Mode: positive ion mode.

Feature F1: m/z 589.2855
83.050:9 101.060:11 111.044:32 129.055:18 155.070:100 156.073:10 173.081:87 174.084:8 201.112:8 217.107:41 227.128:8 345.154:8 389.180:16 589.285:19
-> Ion formula probably C28H45O13+. (p = 0.85). It comes off at 5.4 min.
Fragment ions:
- 589.285: C28H45O13+ precursor
- 389.180: C18H29O9+
- 345.154: C16H25O8+
- 227.128: C12H19O4+
- 217.107: C10H17O5+
- 201.112: C10H17O4+
- 173.081: C8H13O4+
- 129.055: C6H9O3+
- 111.044: C6H7O2+
- 101.060: C5H9O2+
- 83.050: C5H7O+

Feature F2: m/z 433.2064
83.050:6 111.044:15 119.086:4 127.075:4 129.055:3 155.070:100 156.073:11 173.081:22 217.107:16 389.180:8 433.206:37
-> [M+H]+ of C20H32O10; best candidate, uncertain: 1,4,7,14,17,20-hexaoxacyclohexacosane-8,13,21,26-tetrone, O=C1CCCCC(=O)OCCOCCOC(=O)CCCCC(=O)OCCOCCO1. Likely class: Carboxylic acids and derivatives. (p = 0.67). It comes off at 5.4 min.
Fragment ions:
- 433.206: C20H33O10+ precursor
- 389.180: C18H29O9+
- 217.107: C10H17O5+
- 173.081: C8H13O4+
- 127.075: C7H11O2+
- 111.044: C6H7O2+
- 83.050: C5H7O+
Structure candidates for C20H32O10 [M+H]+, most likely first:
- 67% 1,4,7,14,17,20-hexaoxacyclohexacosane-8,13,21,26-tetrone, O=C1CCCCC(=O)OCCOCCOC(=O)CCCCC(=O)OCCOCCO1
- 33% none of these

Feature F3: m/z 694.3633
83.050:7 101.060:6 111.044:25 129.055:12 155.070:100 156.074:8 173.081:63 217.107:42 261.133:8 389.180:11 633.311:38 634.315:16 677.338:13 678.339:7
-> Ion formula probably C32H56NO15+. (p = 0.53). It comes off at 5.4 min.
Fragment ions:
- 678.339: C31H52NO15+
- 677.338: C32H53O15+
- 633.311: C30H49O14+
- 389.180: C18H29O9+
- 261.133: C12H21O6+
- 217.107: C10H17O5+
- 173.081: C8H13O4+
- 129.055: C6H9O3+
- 111.044: C6H7O2+
- 101.060: C5H9O2+
- 83.050: C5H7O+

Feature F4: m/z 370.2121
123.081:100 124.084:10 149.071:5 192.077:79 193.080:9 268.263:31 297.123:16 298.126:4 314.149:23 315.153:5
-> Likely formula C21H27N3O3 ([M+H]+, ion C21H28N3O3+). (p = 0.87). It comes off at 5.4 min.
Fragment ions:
- 314.149: C17H20N3O3+
- 297.123: C17H17N2O3+
- 192.077: C9H10N3O2+
- 149.071: C8H9N2O+
- 123.081: C8H11O+

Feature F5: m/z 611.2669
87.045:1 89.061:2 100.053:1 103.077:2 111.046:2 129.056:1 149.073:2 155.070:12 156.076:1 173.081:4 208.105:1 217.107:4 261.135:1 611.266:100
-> Ion formula probably C28H44NaO13+. This ion alone may not settle the call. (p = 0.82). It comes off at 5.4 min.
Fragment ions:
- 611.266: C28H44NaO13+ precursor
- 261.135: C12H21O6+
- 173.081: C8H13O4+
- 129.056: C6H9O3+
- 111.046: C6H7O2+
- 103.077: C5H11O2+
- 89.061: C4H9O2+
- 87.045: C4H7O2+

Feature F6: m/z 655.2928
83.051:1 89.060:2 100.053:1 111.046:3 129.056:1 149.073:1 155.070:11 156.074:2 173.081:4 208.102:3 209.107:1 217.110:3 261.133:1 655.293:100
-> Likely formula C30H48O14 ([M+Na]+, ion C30H48NaO14+). This ion alone may not settle the call. (p = 0.87). It comes off at 5.4 min.
Fragment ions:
- 655.293: C30H48NaO14+ precursor
- 173.081: C8H13O4+
- 129.056: C6H9O3+
- 111.046: C6H7O2+
- 89.060: C4H9O2+
- 83.051: C5H7O+

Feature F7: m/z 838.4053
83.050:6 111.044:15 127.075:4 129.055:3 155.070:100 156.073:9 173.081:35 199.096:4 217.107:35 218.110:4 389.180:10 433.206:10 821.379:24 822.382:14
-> Likely formula C38H60O19 ([M+NH4]+, ion C38H64NO19+). (p = 0.89). It comes off at 5.5 min.
Fragment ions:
- 822.382: C37H60NO19+
- 821.379: C38H61O19+
- 389.180: C18H29O9+
- 217.107: C10H17O5+
- 173.081: C8H13O4+
- 111.044: C6H7O2+
- 83.050: C5H7O+

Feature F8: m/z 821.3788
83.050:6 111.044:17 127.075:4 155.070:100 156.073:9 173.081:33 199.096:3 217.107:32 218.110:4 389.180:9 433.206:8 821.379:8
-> Ion formula probably C38H61O19+. (p = 0.58). It comes off at 5.5 min.
Fragment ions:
- 821.379: C38H61O19+ precursor
- 389.180: C18H29O9+
- 217.107: C10H17O5+
- 173.081: C8H13O4+
- 127.075: C7H11O2+
- 111.044: C6H7O2+
- 83.050: C5H7O+
Structure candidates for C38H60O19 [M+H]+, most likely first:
- 18% O=C1CCCCC(=O)OCCOCCOC(=O)CCCCC(=O)OCCOC(=O)CCCCC(=O)OCCOCCOC(=O)CCCCC(=O)OCCOCCO1 (in silico)
- 82% none of these

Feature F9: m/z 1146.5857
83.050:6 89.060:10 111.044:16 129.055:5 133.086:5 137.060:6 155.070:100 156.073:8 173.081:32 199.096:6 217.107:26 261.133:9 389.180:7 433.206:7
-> Likely formula C26H44O13 ([2M+NH4]+, ion C52H92NO26+). Likely class: Carboxylic acids and derivatives. This ion alone may not settle the call. (p = 0.82). It comes off at 5.5 min.
Fragment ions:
- 433.206: C20H33O10+
- 389.180: C18H29O9+
- 261.133: C12H21O6+
- 217.107: C10H17O5+
- 199.096: C10H15O4+
- 173.081: C8H13O4+
- 137.060: C8H9O2+
- 129.055: C6H9O3+
- 111.044: C6H7O2+
- 89.060: C4H9O2+
- 83.050: C5H7O+

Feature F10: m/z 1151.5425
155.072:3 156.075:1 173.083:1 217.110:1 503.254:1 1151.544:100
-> Ion formula probably C52H88NaO26+. This ion alone may not settle the call. It comes off at 5.5 min.

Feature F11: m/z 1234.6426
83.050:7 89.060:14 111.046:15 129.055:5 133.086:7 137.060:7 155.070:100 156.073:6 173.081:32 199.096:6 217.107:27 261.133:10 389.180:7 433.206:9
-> Ion formula probably C56H100NO28+. This ion alone may not settle the call. (p = 0.59). It comes off at 5.5 min.
Fragment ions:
- 389.180: C18H29O9+
- 261.133: C12H21O6+
- 217.107: C10H17O5+
- 199.096: C10H15O4+
- 173.081: C8H13O4+
- 137.060: C8H9O2+
- 129.055: C6H9O3+
- 111.046: C6H7O2+
- 89.060: C4H9O2+
- 83.050: C5H7O+

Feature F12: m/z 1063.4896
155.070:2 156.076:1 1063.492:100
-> Ion formula probably C48H80NaO24+. This ion alone may not settle the call. (p = 0.77). It comes off at 5.5 min.

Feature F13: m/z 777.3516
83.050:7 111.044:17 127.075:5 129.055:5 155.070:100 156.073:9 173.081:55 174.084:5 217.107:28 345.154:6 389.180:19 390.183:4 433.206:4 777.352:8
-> Likely formula C18H28O9 ([2M+H]+, ion C36H57O18+). This ion alone may not settle the call. (p = 0.72). It comes off at 5.5 min.
Fragment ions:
- 777.352: C36H57O18+ precursor
- 389.180: C18H29O9+
- 345.154: C16H25O8+
- 217.107: C10H17O5+
- 173.081: C8H13O4+
- 129.055: C6H9O3+
- 127.075: C7H11O2+
- 111.044: C6H7O2+
- 83.050: C5H7O+

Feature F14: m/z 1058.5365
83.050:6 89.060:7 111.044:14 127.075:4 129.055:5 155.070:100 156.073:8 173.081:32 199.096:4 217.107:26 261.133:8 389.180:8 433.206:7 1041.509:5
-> Ion formula probably C48H84NO24+. (p = 0.53). It comes off at 5.5 min.
Fragment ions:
- 1041.509: C48H81O24+
- 433.206: C20H33O10+
- 389.180: C18H29O9+
- 261.133: C12H21O6+
- 217.107: C10H17O5+
- 199.096: C10H15O4+
- 173.081: C8H13O4+
- 129.055: C6H9O3+
- 127.075: C7H11O2+
- 111.044: C6H7O2+
- 89.060: C4H9O2+
- 83.050: C5H7O+

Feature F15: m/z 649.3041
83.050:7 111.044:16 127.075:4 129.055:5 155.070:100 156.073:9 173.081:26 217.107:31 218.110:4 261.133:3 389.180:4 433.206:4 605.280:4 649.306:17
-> Ion formula probably C30H49O15+. (p = 0.66). It comes off at 5.5 min.
Fragment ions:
- 649.306: C30H49O15+ precursor
- 389.180: C18H29O9+
- 217.107: C10H17O5+
- 173.081: C8H13O4+
- 129.055: C6H9O3+
- 127.075: C7H11O2+
- 111.044: C6H7O2+
- 83.050: C5H7O+
Structure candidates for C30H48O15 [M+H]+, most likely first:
- 22% O=C1CCCCC(=O)OCCOCCOC(=O)CCCCC(=O)OCCOCCOC(=O)CCCCC(=O)OCCOCCO1 (in silico)
- 78% none of these

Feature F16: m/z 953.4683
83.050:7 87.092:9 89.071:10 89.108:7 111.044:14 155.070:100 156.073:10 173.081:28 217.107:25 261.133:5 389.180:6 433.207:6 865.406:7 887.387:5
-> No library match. Formula: undetermined. Small ions: 89.108 C4H13N2+, 89.071 C3H9N2O+, 87.092 C4H11N2+. It comes off at 5.5 min.

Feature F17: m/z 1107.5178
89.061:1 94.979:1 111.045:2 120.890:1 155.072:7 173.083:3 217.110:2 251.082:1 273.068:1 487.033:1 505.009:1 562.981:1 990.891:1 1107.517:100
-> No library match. Formula: undetermined. Small ions: 111.045 C6H7O2+, 89.061 C4H9O2+. It comes off at 5.5 min.

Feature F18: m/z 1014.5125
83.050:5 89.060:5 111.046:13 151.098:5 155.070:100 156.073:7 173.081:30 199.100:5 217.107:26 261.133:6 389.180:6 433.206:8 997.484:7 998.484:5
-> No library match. Formula: undetermined. Small ions: 111.046 C6H7O2+, 83.050 C5H7O+. It comes off at 5.5 min.

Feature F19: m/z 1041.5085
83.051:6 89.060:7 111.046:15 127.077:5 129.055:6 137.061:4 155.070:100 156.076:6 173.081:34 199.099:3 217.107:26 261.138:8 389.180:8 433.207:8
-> Ion formula probably C48H81O24+. This ion alone may not settle the call. (p = 0.78). It comes off at 5.5 min.
Fragment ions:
- 433.207: C20H33O10+
- 389.180: C18H29O9+
- 217.107: C10H17O5+
- 173.081: C8H13O4+
- 129.055: C6H9O3+
- 127.077: C7H11O2+
- 111.046: C6H7O2+
- 89.060: C4H9O2+
- 83.051: C5H7O+

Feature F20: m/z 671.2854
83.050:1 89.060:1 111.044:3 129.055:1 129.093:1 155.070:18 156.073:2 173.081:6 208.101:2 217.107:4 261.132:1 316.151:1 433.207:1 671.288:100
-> Likely formula C30H48O15 ([M+Na]+, ion C30H48NaO15+). Likely class: Carboxylic acids and derivatives. This ion alone may not settle the call. (p = 0.89). It comes off at 5.5 min.
Fragment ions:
- 671.288: C30H48NaO15+ precursor
- 173.081: C8H13O4+
- 129.093: C7H13O2+
- 129.055: C6H9O3+
- 111.044: C6H7O2+
- 89.060: C4H9O2+
- 83.050: C5H7O+

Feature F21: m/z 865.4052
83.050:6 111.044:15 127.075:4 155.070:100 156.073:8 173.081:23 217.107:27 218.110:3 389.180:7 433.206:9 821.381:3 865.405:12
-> Likely formula C40H64O20 ([M+H]+, ion C40H65O20+). (p = 0.81). It comes off at 5.6 min.
Fragment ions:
- 865.405: C40H65O20+ precursor
- 389.180: C18H29O9+
- 217.107: C10H17O5+
- 173.081: C8H13O4+
- 127.075: C7H11O2+
- 111.044: C6H7O2+
- 83.050: C5H7O+
Structure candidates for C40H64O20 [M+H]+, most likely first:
- 20% O=C1CCCCC(=O)OCCOCCOC(=O)CCCCC(=O)OCCOCCOC(=O)CCCCC(=O)OCCOCCOC(=O)CCCCC(=O)OCCOCCO1 (in silico)
- 80% none of these

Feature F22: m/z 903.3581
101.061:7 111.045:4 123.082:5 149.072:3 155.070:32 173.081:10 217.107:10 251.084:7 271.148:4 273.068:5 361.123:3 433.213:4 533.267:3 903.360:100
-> Likely formula C40H64O20 ([M+K]+, ion C40H64KO20+). This ion alone may not settle the call. (p = 0.75). It comes off at 5.6 min.
Fragment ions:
- 903.360: C40H64KO20+ precursor
- 433.213: C26H34KO3+
- 217.107: C10H17O5+
- 173.081: C8H13O4+
- 149.072: C8H14K+
- 123.082: C8H11O+
- 111.045: C6H7O2+
- 101.061: C5H9O2+

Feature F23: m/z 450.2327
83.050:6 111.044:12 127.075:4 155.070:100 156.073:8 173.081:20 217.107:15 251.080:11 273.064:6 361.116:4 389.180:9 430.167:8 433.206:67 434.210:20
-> Likely 1,4,7,14,17,20-hexaoxacyclohexacosane-8,13,21,26-tetrone, O=C1CCCCC(=O)OCCOCCOC(=O)CCCCC(=O)OCCOCCO1 (C20H32O10, [M+NH4]+). Likely class: Carboxylic acids and derivatives. (p = 0.73). It comes off at 5.6 min.
Fragment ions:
- 433.206: C20H33O10+
- 389.180: C18H29O9+
- 217.107: C10H17O5+
- 173.081: C8H13O4+
- 127.075: C7H11O2+
- 111.044: C6H7O2+
- 83.050: C5H7O+
Structure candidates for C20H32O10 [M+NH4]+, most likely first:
- 73% 1,4,7,14,17,20-hexaoxacyclohexacosane-8,13,21,26-tetrone, O=C1CCCCC(=O)OCCOCCOC(=O)CCCCC(=O)OCCOCCO1
- 27% none of these

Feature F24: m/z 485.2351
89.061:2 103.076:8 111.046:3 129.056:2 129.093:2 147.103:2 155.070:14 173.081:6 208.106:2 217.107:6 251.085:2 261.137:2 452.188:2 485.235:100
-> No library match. Formula: undetermined. Small ions: 129.093 C7H13O2+, 111.046 C6H7O2+, 89.061 C4H9O2+. It comes off at 5.6 min.

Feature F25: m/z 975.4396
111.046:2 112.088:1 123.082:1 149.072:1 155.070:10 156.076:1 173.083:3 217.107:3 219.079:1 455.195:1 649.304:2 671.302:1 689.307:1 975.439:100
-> Ion formula probably C44H72NaO22+. This ion alone may not settle the call. (p = 0.64). It comes off at 5.6 min.
Fragment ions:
- 975.439: C44H72NaO22+ precursor
- 671.302: C25H51O20+
- 455.195: C22H31O10+
- 123.082: C8H11O+
- 111.046: C6H7O2+

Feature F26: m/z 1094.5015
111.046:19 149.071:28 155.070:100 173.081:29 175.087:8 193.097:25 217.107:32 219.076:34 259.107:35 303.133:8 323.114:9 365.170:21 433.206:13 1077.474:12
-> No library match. Formula: undetermined. Mass differences fit NH3 to 1077.474. Small ions: 111.046 C6H7O2+. It comes off at 5.6 min.

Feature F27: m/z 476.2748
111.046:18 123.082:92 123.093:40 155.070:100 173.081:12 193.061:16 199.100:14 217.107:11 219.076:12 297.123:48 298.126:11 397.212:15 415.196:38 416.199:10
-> Ion formula probably C25H38N3O6+. This ion alone may not settle the call. (p = 0.87). It comes off at 5.7 min.
Fragment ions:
- 397.212: C23H29N2O4+
- 219.076: C11H11N2O3+
- 217.107: C10H17O5+
- 193.061: C9H9N2O3+
- 173.081: C8H13O4+
- 123.093: C7H11N2+
- 123.082: C8H11O+
- 111.046: C6H7O2+

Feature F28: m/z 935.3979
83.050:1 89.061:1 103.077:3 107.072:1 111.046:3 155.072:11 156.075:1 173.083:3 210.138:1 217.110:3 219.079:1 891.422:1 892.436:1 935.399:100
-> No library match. Formula: undetermined. Small ions: 111.046 C6H7O2+, 103.077 C5H11O2+, 89.061 C4H9O2+, 83.050 C5H7O+. It comes off at 5.7 min.

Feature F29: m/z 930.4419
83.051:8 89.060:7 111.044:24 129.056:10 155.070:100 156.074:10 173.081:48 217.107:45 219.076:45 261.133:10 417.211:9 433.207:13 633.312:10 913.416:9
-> Ion formula probably C43H68N3O19+. (p = 0.68). It comes off at 5.7 min.
Fragment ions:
- 913.416: C43H65N2O19+
- 261.133: C12H21O6+
- 219.076: C11H11N2O3+
- 217.107: C10H17O5+
- 173.081: C8H13O4+
- 129.056: C6H9O3+
- 111.044: C6H7O2+
- 89.060: C4H9O2+
- 83.051: C5H7O+

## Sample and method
Source: Homo sapiens
Mass spectrometer: Q Exactive
Study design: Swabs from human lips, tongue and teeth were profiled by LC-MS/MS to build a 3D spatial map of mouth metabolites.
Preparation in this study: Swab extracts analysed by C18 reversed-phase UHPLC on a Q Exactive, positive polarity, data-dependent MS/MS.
Material: mouth swab
Method: C18 RP-UHPLC, Q Exactive, positive mode
Data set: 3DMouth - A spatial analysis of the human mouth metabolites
Keywords: Human, Swab, Mouth, Teeth
